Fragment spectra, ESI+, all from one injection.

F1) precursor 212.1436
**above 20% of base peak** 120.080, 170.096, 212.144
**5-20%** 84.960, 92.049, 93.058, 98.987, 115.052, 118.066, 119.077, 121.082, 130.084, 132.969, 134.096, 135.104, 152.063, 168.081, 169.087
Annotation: Likely formula C15H17N ([M+H]+, ion C15H18N+). Confidence 0.85. Retention 7.0 min.
Structure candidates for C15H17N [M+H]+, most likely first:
N-phenyl-4-propan-2-ylaniline, CC(C)c1ccc(Nc2ccccc2)cc1: 34%
N-phenyl-3-propan-2-ylaniline, CC(C)c1cccc(Nc2ccccc2)c1: 4%
none of these: 62%

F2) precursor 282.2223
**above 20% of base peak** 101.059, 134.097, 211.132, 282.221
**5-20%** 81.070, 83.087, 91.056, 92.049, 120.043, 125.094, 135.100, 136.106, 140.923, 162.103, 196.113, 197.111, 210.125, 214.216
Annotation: Fragments with one fitting formula: 134.097 C9H12N+, 83.087 C6H11+. Retention 8.7 min.

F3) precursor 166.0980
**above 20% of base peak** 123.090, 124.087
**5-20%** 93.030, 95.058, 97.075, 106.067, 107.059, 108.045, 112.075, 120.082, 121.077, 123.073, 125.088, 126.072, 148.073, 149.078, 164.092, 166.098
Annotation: Ion formula probably C8H12N3O+. Confidence 0.54. Retention 9.6 min.

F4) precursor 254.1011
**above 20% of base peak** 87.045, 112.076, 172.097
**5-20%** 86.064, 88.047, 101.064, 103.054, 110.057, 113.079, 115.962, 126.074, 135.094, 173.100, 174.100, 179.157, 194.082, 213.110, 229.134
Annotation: Ranked ion formulas (unconfirmed): C12H16NO5+, score 0.13. Fragments with one fitting formula: 87.045 C4H7O2+. Retention 9.6 min.

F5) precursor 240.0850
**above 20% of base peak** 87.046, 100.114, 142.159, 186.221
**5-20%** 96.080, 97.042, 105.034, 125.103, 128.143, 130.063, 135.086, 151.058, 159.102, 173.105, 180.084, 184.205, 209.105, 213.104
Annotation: Fragments with one fitting formula: 100.114 C6H14N+. Retention 9.7 min.

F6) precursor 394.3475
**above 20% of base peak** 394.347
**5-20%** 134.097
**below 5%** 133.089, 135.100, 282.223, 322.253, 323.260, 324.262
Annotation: Fragment formulas: 322.253 C23H32N+, 134.097 C9H12N+. Likely DODPA, CC(C)(C)CC(C)(C)c1ccc(Nc2ccc(C(C)(C)CC(C)(C)C)cc2)cc1 (C28H43N, [M+H]+). Class: Benzene and substituted derivatives. Confidence 0.71. Retention 10.1 min.
Structure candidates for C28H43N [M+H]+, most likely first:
DODPA, CC(C)(C)CC(C)(C)c1ccc(Nc2ccc(C(C)(C)CC(C)(C)C)cc2)cc1: 71%
CCCCCC(C)(C)c1ccc(Nc2ccc(C(C)(C)CCCCC)cc2)cc1: 12%
CCC(C)(C)C(C)(C)c1ccc(Nc2ccc(C(C)(C)C(C)(C)CC)cc2)cc1: 4%
none of these: 13%

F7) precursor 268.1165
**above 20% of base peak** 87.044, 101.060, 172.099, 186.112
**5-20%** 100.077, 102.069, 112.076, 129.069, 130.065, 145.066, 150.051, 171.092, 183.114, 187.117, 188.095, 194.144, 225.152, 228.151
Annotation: Fragments with one fitting formula: 100.077 C5H10NO+, 87.044 C4H7O2+. Retention 10.1 min.

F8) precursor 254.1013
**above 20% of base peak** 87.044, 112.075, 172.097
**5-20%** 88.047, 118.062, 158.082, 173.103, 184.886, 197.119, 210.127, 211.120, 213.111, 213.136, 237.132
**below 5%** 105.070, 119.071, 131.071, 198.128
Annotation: Likely formula C10H17NO5 ([M+Na]+, ion C10H17NNaO5+). Class: Carboxylic acids and derivatives. Confidence 0.75. Retention 10.1 min.
Structure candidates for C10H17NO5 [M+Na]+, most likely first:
2-[acetyl(2-acetyloxyethyl)amino]ethyl acetate, CC(=O)OCCN(CCOC(C)=O)C(C)=O: 30%
none of these: 70%

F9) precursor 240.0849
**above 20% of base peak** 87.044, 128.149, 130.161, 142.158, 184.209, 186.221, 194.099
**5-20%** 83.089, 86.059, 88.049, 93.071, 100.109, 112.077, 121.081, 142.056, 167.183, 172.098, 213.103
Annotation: Fragments with one fitting formula: 87.044 C4H7O2+, 86.059 C4H8NO+. Retention 10.3 min.

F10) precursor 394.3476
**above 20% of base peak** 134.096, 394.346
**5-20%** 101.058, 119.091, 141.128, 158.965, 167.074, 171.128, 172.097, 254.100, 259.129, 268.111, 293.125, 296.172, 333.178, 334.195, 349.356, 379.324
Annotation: Likely DODPA, CC(C)(C)CC(C)(C)c1ccc(Nc2ccc(C(C)(C)CC(C)(C)C)cc2)cc1 or a close isomer (C28H43N, [M+H]+). Retention 10.4 min.

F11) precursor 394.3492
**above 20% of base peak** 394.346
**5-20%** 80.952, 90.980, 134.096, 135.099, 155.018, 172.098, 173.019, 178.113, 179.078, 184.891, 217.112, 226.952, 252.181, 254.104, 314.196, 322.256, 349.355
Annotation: Ion formula probably C28H44N+. A better scan would help confirm this. Retention 10.4 min.

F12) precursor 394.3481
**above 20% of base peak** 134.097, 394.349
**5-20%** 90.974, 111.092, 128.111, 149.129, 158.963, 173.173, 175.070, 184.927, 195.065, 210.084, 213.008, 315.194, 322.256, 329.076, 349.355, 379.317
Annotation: Ion formula probably C28H44N+. A better scan would help confirm this. Retention 10.4 min.

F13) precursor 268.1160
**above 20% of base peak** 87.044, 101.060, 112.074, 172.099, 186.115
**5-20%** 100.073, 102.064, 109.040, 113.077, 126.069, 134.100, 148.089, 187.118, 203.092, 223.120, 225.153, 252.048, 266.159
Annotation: Fragments with one fitting formula: 87.044 C4H7O2+. Retention 10.6 min.

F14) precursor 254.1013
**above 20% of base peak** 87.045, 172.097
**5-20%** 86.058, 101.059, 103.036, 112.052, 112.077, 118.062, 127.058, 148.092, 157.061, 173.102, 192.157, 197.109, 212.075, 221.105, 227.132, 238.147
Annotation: Likely formula C10H17NO5 ([M+Na]+, ion C10H17NNaO5+). Class: Carboxylic acids and derivatives. A better scan would help confirm this. Confidence 0.72. Retention 10.7 min.
Structure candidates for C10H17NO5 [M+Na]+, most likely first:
2-[acetyl(2-acetyloxyethyl)amino]ethyl acetate, CC(=O)OCCN(CCOC(C)=O)C(C)=O: 37%
none of these: 63%

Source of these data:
Organism: Homo sapiens
Instrument: maXis (Bruker Daltonics maXis series)
Preparation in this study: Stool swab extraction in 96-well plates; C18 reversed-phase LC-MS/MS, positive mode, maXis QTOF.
Material: human stool
Dose: dilution factor 1000
Study: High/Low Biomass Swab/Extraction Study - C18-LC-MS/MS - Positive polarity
